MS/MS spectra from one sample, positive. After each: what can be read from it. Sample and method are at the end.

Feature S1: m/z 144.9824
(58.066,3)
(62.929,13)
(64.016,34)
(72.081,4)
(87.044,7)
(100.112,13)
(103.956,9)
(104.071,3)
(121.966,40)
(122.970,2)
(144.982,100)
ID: Formula: undetermined. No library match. Eluted at 381 s.

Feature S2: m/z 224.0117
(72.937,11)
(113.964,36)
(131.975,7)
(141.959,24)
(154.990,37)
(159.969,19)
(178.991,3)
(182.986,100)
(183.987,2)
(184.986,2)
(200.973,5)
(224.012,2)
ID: Likely inorganic or metal-containing ion. Eluted at 382 s.

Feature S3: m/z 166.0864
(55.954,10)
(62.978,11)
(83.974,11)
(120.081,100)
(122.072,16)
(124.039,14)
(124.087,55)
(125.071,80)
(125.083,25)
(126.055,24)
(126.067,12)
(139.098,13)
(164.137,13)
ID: C9H12NO2+; most likely C9H11NO2 as [M+H]+. No structure assigned. Eluted at 382 s.

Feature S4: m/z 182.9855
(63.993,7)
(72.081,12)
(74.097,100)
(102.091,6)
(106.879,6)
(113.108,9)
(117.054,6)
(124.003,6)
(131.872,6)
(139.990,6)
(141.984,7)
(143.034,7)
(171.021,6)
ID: Likely inorganic or metal-containing ion. This scan alone may not settle the call. Eluted at 383 s.

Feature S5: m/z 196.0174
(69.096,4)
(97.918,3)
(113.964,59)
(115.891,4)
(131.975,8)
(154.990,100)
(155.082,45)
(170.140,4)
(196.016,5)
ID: Likely inorganic or metal-containing ion. Eluted at 383 s.

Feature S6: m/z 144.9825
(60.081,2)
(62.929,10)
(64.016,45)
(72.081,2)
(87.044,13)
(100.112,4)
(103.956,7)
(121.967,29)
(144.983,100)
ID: Formula: undetermined. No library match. Eluted at 392 s.

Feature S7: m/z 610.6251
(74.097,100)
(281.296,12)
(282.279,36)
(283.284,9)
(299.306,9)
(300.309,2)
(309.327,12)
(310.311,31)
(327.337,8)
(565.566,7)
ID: Small ions: 74.097 C4H12N+. Formula candidates: C38H80N3O2+ (70% of fragment height). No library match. Eluted at 400 s.

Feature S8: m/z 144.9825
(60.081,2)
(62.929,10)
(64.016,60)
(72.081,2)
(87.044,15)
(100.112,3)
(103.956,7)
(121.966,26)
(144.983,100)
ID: Formula: undetermined. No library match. Eluted at 402 s.

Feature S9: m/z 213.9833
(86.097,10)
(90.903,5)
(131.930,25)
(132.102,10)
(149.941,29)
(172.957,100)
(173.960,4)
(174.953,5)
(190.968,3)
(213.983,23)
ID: Likely inorganic or metal-containing ion. Eluted at 418 s.

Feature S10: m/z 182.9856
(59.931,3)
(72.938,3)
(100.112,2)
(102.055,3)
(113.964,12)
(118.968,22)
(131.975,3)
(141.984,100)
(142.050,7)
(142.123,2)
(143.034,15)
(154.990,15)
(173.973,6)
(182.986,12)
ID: Likely inorganic or metal-containing ion. Eluted at 419 s.

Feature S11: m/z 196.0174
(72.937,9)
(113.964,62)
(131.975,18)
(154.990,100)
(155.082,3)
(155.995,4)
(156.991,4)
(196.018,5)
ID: Likely inorganic or metal-containing ion. Eluted at 420 s.

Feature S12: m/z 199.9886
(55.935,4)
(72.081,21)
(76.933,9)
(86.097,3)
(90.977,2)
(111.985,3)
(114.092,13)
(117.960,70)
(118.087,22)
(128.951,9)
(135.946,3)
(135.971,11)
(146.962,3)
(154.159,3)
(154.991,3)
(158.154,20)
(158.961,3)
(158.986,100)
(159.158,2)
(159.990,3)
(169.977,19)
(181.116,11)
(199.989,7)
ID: Likely inorganic or metal-containing ion. Eluted at 420 s.

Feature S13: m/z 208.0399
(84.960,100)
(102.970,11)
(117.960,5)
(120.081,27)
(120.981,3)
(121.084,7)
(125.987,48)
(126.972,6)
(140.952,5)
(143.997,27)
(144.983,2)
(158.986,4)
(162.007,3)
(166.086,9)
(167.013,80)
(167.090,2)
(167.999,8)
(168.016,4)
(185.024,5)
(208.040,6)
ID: Reads as calcium adduct ion (CaC7H10N3O2+). Eluted at 423 s.

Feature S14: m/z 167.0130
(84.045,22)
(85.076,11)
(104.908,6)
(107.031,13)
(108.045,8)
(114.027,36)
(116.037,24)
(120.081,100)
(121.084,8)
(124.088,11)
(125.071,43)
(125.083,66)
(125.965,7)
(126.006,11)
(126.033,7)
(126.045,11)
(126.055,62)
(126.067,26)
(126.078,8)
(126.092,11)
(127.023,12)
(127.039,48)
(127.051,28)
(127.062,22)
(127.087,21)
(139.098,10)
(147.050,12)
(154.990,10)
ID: Formula: undetermined. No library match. Eluted at 424 s.

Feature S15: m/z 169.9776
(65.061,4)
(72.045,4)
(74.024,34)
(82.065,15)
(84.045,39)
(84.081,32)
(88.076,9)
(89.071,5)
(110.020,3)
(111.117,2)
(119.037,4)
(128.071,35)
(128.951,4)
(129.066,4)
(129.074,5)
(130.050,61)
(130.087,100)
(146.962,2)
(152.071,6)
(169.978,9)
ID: Small ions: 74.024 C2H4NO2+. Formula: undetermined. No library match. Eluted at 426 s.

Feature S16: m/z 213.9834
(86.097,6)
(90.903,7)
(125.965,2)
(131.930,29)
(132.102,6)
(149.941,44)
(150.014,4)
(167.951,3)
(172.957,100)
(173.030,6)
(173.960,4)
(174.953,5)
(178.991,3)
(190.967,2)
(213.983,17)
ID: Likely inorganic or metal-containing ion. Eluted at 429 s.

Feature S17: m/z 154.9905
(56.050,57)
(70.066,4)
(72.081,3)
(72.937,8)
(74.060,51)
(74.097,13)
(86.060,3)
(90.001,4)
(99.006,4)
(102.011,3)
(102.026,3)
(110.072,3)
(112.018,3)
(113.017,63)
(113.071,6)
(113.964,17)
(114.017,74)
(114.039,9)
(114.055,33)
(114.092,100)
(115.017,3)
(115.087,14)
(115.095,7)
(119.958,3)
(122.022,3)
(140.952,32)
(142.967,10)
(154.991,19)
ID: Formula: undetermined. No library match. Eluted at 430 s.

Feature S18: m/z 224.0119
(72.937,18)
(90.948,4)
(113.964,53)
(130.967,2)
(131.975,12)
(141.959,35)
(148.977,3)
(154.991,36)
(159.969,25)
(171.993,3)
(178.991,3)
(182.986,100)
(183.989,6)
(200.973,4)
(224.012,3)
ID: Likely inorganic or metal-containing ion. Eluted at 430 s.

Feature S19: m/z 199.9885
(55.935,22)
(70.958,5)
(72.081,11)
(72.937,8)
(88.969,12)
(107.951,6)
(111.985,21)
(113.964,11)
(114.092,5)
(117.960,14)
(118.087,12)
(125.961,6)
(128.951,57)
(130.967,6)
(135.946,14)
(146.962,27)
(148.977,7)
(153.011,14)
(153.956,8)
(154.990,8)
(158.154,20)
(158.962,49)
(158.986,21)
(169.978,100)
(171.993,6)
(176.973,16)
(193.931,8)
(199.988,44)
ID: Likely inorganic or metal-containing ion. Eluted at 431 s.

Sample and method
Source: Staphylococcus aureus
Mass spectrometer: Q Exactive
Preparation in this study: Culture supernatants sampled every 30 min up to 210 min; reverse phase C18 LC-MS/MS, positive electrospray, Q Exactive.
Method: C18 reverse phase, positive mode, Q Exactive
Medium: RPMI + 10% LB
Time: 210 min
Material: culture supernatant
Title: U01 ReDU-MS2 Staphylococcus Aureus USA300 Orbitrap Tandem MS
Keywords: RPMI, CA-MHB, Exo-metabolomics
